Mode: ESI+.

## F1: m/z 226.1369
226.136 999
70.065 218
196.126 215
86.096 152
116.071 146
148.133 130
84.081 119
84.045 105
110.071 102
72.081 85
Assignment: Mass differences fit CH2O to 196.126. Low-mass fragments fit 86.096 C5H12N+, 84.081 C5H10N+, 72.081 C4H10N+, 70.065 C4H8N+. Commonly read as 86.096 (leucine or isoleucine immonium), 84.081 (lysine or pipecolate immonium), 70.065 (proline immonium), though other structures fit. Formula: undetermined. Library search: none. Observed at 0.7 min.

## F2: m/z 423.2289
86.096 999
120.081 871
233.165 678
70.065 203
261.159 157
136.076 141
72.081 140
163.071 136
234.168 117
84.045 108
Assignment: Low-mass fragments fit 120.081 C8H10N+, 86.096 C5H12N+, 84.045 C4H6NO+, 72.081 C4H10N+, 70.065 C4H8N+. Commonly read as 120.081 (phenylalanine immonium), 86.096 (leucine or isoleucine immonium), 70.065 (proline immonium), though other structures fit. Candidate ion formulas, none certain: C25H31N2O4+ (89% of fragment height). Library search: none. Observed at 1.7 min.

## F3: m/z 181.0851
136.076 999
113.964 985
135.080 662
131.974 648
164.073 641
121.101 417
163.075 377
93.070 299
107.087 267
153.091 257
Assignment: Mass differences fit H2O to 163.075, CO to 153.091, CH2O2 to 135.080. Low-mass fragments fit 121.101 C9H13+, 93.070 C7H9+. Formula: undetermined. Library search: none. Observed at 2.1 min.

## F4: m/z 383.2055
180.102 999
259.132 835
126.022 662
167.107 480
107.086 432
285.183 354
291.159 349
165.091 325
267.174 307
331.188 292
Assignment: Low-mass fragments fit 107.086 C8H11+. Formula: undetermined. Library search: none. Observed at 3.0 min.

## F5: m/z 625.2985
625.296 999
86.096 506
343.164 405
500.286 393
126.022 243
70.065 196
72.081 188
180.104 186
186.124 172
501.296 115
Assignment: Low-mass fragments fit 86.096 C5H12N+, 72.081 C4H10N+, 70.065 C4H8N+. Commonly read as 86.096 (leucine or isoleucine immonium), 70.065 (proline immonium), though other structures fit. Formula: undetermined. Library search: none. Observed at 3.2 min.

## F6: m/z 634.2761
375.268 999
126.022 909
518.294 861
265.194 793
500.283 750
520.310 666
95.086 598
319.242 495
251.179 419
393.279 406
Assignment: Low-mass fragments fit 95.086 C7H11+. Formula: undetermined. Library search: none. Observed at 3.7 min.

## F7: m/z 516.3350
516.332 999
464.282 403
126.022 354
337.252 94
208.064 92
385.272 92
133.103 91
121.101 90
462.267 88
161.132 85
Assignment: Low-mass fragments fit 161.132 C12H17+, 121.101 C9H13+. Candidate ion formulas, none certain: C27H50NO6S+ (86% of fragment height). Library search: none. Observed at 4.0 min.

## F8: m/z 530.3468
530.348 999 C31H48NO6+ (precursor)
126.022 138
95.085 98 C7H11+
81.070 85 C6H9+
415.321 80 C27H43O3+ (C4H5NO3 lost)
123.117 78 C9H15+
109.101 76 C8H13+
121.101 72 C9H13+
486.331 64 C30H46O5+•
147.118 59
Assignment: Ion formula probably C31H48NO6+. A better scan would help confirm this. Estimated probability 0.79. Observed at 4.1 min.

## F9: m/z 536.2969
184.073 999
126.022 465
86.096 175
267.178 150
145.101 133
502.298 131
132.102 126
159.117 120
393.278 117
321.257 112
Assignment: Low-mass fragments fit 159.117 C12H15+, 145.101 C11H13+, 86.096 C5H12N+. Formula: undetermined. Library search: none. Observed at 4.3 min.

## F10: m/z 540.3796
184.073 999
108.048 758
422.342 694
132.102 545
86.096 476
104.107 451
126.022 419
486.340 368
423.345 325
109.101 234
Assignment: Low-mass fragments fit 109.101 C8H13+, 104.107 C5H14NO+, 86.096 C5H12N+. Commonly read as 104.107 (choline), though other structures fit. Formula: undetermined. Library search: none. Observed at 4.5 min.

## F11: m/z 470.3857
399.325 999 C27H43O2+ (H9NO3 lost)
381.315 598 C27H41O+ (H11NO4 lost)
417.336 528 C27H45O3+ (2 H2O + NH3 lost)
95.085 463 C7H11+
431.277 459
109.101 422 C8H13+
81.070 400 C6H9+
107.086 354 C8H11+
133.101 329 C10H13+
145.101 329 C11H13+
Assignment: Ion C27H52NO5+, likely [M+NH4]+ of C27H48O5; structure open. A better scan would help confirm this. Estimated probability 0.92. Observed at 4.5 min.
Candidates for C27H48O5 [M+NH4]+, with the chance of each: 5beta-Bufol, CC(CCCC(C)(O)CO)C1CCC2C3C(O)CC4CC(O)CCC4(C)C3CC(O)C12C, p=0.07 | 5b-Cholestane-3a,7a,12a,24,25-pentol, CC(CCC(O)C(C)(C)O)C1CCC2C3C(O)CC4CC(O)CCC4(C)C3CC(O)C12C, p=0.05 | 5beta-cholestane-3alpha,7alpha,12alpha,24,26-pentol, CC(CO)C(O)CCC(C)C1CCC2C3C(O)CC4CC(O)CCC4(C)C3CC(O)C12C, p=0.03 | none of these, p=0.85

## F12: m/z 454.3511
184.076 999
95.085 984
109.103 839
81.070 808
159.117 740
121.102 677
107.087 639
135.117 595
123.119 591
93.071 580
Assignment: Low-mass fragments fit 159.117 C12H15+, 135.117 C10H15+, 121.102 C9H13+, 95.085 C7H11+, 93.071 C7H9+, 81.070 C6H9+. Formula: undetermined. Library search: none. Observed at 4.6 min.

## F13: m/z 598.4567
73.029 999 C3H5O2+
59.050 947 C3H7O+
89.060 589 C4H9O2+
133.086 387 C6H13O3+
71.086 303 C5H11+
57.070 301 C4H9+
117.091 262 C6H13O2+
85.101 205 C6H13+
177.112 145 C8H17O4+
87.045 111 C4H7O2+
Assignment: Ion C30H64NO10+, likely [M+NH4]+ of C30H60O10; structure open. A better scan would help confirm this. Estimated probability 0.78. Observed at 5.7 min.

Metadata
Sample origin: Mus musculus
Instrument: Q-Exactive
Preparation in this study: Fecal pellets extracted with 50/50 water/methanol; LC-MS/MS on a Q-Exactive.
Sample: dose: 4 weeks; time: collection 6; treatment: intermittent hypoxia (IHH); setting: In chamber; latitude and longitude as deposited: 32.84 N, 117.26 W; medium: high-fat diet; material: feces; genotype: LDLR knockout; extract: 50/50 water/methanol; cage: 10
Study: Mouse Fecal Metabolites
